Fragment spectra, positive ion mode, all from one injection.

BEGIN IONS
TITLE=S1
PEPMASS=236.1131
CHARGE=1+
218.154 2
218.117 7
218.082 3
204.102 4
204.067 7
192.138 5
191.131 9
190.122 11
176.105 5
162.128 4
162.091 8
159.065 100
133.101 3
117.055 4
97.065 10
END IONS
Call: Small ions: 159.065 C7H11O4+, 97.065 C6H9O+. Retention 5.6 min.

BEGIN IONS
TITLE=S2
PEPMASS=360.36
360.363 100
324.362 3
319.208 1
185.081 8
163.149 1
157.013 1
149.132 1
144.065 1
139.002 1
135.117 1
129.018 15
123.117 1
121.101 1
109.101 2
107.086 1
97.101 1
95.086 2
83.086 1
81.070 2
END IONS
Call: Small ions: 157.013 C6H5O5+, 149.132 C11H17+, 135.117 C10H15+, 129.018 C5H5O4+, 123.117 C9H15+, 109.101 C8H13+, 95.086 C7H11+, 81.070 C6H9+. Retention 10.5 min.

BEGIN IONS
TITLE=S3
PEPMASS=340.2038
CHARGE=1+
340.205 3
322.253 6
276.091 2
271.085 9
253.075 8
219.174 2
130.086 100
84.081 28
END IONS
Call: Small ions: 130.086 C6H12NO2+, 84.081 C5H10N+. Commonly read as 84.081 (lysine or pipecolate immonium), though other structures fit. Retention 9.1 min.

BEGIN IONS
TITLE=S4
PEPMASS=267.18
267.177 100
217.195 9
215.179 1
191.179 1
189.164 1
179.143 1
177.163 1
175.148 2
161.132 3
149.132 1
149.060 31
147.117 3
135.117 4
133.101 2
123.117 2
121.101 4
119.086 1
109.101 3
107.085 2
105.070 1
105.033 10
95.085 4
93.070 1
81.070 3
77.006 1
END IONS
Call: Not annotated. Retention 10.0 min.

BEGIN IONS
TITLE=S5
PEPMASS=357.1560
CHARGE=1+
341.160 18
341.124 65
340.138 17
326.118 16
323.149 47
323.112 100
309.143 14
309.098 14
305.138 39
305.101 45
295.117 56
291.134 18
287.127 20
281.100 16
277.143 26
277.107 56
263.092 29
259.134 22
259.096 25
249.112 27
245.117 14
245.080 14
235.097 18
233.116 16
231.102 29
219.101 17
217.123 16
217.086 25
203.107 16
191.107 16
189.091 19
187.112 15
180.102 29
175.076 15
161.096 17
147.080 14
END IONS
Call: No annotation. Retention 4.0 min.

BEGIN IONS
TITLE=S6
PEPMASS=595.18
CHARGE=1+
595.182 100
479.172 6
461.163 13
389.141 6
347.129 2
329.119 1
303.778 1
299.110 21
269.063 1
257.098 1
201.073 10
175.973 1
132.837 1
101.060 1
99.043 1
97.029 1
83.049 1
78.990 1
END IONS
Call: Small ions: 101.060 C5H9O2+, 97.029 C5H5O2+, 83.049 C5H7O+. Retention 2.4 min.

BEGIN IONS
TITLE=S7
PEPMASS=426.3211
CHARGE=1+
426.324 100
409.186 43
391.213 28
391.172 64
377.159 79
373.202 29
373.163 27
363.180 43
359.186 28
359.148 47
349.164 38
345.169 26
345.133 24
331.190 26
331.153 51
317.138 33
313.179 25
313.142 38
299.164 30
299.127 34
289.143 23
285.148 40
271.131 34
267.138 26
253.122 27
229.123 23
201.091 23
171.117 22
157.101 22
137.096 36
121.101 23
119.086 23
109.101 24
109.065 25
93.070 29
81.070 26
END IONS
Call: Small ions: 171.117 C13H15+, 157.101 C12H13+, 137.096 C9H13O+, 121.101 C9H13+, 119.086 C9H11+, 109.101 C8H13+, 109.065 C7H9O+, 93.070 C7H9+, 81.070 C6H9+. Retention 7.8 min.

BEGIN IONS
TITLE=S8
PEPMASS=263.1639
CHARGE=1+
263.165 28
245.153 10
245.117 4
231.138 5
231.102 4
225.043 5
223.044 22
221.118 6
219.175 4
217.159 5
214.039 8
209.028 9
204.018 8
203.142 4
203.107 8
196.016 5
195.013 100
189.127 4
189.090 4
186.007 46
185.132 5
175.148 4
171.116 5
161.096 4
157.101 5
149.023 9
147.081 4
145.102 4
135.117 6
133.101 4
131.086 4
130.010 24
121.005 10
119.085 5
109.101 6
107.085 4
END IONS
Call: Small ions: 157.101 C12H13+, 135.117 C10H15+, 109.101 C8H13+. Retention 8.9 min.

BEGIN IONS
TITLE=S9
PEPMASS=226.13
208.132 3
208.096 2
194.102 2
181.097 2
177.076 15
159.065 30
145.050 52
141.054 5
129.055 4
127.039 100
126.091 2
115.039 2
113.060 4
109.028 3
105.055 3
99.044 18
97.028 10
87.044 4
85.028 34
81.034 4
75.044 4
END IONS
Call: Unassigned. Retention 1.0 min.

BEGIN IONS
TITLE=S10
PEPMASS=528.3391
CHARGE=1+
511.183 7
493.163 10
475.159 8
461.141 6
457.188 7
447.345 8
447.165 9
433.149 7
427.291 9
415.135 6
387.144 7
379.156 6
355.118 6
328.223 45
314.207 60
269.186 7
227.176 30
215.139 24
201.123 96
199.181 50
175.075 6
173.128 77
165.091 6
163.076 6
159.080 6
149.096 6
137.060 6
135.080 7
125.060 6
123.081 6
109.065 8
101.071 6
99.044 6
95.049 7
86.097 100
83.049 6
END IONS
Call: Small ions: 173.128 C8H17N2O2+, 165.091 C10H13O2+, 149.096 C10H13O+, 137.060 C8H9O2+, 135.080 C9H11O+, 125.060 C7H9O2+, 123.081 C8H11O+, 109.065 C7H9O+, 101.071 C4H9N2O+, 99.044 C5H7O2+, 95.049 C6H7O+, 86.097 C5H12N+, 83.049 C5H7O+. Commonly read as 86.097 (leucine or isoleucine immonium), though other structures fit. Retention 5.4 min.

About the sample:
Source given for the study: environmental samples
Instrument: Q Exactive
Study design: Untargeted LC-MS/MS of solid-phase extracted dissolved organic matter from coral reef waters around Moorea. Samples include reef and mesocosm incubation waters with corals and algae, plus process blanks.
Setting: coral reef, Moorea
Extract: solid-phase extraction (PPL)
Material: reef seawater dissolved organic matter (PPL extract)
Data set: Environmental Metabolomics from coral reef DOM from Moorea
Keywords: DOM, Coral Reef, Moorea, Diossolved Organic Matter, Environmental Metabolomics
